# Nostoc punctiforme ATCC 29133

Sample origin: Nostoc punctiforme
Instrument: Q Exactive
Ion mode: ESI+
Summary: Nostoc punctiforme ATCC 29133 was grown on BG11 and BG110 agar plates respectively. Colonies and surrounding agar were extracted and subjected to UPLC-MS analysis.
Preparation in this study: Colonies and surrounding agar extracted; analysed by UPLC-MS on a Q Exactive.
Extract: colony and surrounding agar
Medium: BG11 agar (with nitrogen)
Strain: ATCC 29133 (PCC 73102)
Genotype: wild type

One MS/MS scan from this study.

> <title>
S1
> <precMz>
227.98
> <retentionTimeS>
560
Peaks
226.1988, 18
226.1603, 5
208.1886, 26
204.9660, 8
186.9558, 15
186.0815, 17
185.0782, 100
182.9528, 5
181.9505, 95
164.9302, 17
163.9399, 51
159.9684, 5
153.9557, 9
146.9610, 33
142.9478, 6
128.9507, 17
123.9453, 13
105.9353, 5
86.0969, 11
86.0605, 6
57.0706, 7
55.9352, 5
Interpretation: Likely inorganic or metal-containing ion. This scan alone may not settle the call. Estimated probability 0.78.
